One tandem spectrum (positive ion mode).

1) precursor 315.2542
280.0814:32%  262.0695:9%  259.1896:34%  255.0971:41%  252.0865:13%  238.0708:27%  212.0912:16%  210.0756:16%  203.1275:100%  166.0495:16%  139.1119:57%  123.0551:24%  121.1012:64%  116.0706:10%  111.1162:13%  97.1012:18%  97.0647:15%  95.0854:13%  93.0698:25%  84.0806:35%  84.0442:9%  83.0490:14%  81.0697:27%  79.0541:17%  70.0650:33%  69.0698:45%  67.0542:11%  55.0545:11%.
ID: By mass alone: 139.1119 C9H15O+, 111.1162 C8H15+, 97.1012 C7H13+, 97.0647 C6H9O+, 95.0854 C7H11+, 93.0698 C7H9+, 84.0806 C5H10N+, 84.0442 C4H6NO+, 83.0490 C5H7O+, 81.0697 C6H9+, 79.0541 C6H7+, 70.0650 C4H8N+, 69.0698 C5H9+, 67.0542 C5H7+, 55.0545 C4H7+. Possible markers: 84.0806 (lysine or pipecolate immonium), 70.0650 (proline immonium). Formula: undetermined. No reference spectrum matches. Retention 1.0 min.

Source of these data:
Organism or sample type: Mus musculus
Instrument: Q Exactive
Material: feces
Extract: 70% methanol
Genotype: Baat knockout
Study: BAAT knockout mouse metabolome
Accession: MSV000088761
